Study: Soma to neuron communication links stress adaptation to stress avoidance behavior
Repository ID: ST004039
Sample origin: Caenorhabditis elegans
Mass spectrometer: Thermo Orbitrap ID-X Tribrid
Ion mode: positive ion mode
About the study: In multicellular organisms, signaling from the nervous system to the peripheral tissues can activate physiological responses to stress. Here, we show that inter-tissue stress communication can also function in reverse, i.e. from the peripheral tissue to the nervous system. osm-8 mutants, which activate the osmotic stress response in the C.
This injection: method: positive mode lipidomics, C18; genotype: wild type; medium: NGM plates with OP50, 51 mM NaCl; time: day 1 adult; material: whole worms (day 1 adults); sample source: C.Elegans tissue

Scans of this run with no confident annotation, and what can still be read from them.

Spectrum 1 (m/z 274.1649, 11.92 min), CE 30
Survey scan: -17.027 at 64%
  87.8943:70
  221.1170:100 "C13H17O3+ (2 H2O + NH3 lost)"
  239.1268:78 "C13H19O4+ (H2O + NH3 lost)"
Annotation?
Tentative composition C13H24NO5+. Confidence 0.83.

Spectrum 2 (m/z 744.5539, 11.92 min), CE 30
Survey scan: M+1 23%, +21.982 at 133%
  81.0700:14 "C6H9+"
  95.0853:24 "C7H11+"
  170.0578:23 "C4H13NO4P+"
  184.0737:42 "C5H15NO4P+"
  310.1357:11
  339.2885:12 "C21H39O3+"
  575.5001:100
  603.5338:27 "C39H71O4+ (C2H8NO4P lost)"
  615.5807:11
What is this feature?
Ion formula C41H79NO8P+; adduct and structure open. Class: Glycerophospholipids. Confidence 0.99.

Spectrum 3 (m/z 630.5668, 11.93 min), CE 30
  90.9712:11
  95.0850:16 "C7H11+"
  109.1012:11 "C8H13+"
  113.0595:32 "C6H9O2+"
  121.1010:15 "C9H13+"
  159.1170:13 "C12H15+"
  161.1337:13
  173.0814:10 "C8H13O4+"
  201.1640:15 "C15H21+"
  209.8968:10
  267.2094:12 "C20H27+"
  311.2574:100 "C19H35O3+"
  359.2574:12
  493.7215:11
What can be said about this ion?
C37H76NO6+; most likely C37H72O6 as [M+NH4]+. No structure assigned. This scan alone may not settle the call. Confidence 0.75. The spectrum may be mixed.

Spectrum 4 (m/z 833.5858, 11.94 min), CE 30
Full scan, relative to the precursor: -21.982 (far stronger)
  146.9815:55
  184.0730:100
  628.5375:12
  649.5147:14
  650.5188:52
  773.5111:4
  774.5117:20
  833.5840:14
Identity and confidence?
Ion formula C46H84NNaO8P+; adduct and structure open. Class: Glycerophospholipids. The selected precursor is its M+1 isotope peak. Confidence 0.95.

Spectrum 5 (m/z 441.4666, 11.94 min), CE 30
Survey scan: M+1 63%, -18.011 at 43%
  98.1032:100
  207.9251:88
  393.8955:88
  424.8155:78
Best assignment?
Tentative composition C29H61O2+. This scan alone may not settle the call. Some main peaks are unassigned, so the spectrum may be mixed.

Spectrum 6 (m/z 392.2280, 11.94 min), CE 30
  57.0696:10 "C4H9+"
  65.0526:8
  71.0855:19 "C5H11+"
  88.1115:8
  149.0228:100 "C8H5O3+"
  150.0264:39
  209.0040:8
  237.1809:8
  332.6718:8
  342.2300:8
Which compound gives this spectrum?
Tentative composition C18H34NO8+. The call may need more than this one scan. Confidence 0.82. The spectrum may be mixed.
Candidates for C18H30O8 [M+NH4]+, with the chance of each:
- CC(C)(COC(=O)CCCCCCCC(=O)O)COC(=O)CCC(=O)O (in silico), p=0.12
- not listed, p=0.88

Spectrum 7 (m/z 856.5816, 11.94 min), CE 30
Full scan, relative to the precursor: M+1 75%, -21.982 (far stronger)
  146.9820:59 "C2H5NaO4P+"
  184.0738:27
  601.5213:45 "C42H67NO+•"
  622.0927:23
  673.5166:100
  856.5867:28 "C48H84NNaO8P+ precursor"
Which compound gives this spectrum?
Likely the lipid PC 40:6 (C48H84NO8P, [M+Na]+). This ion alone may not settle the call. Confidence 0.84.

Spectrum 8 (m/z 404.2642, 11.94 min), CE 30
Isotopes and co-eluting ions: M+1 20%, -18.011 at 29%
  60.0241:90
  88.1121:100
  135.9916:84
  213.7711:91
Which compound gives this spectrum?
Tentative composition C20H38NO7+. This ion alone may not settle the call. Some main peaks are unassigned, so the spectrum may be mixed.
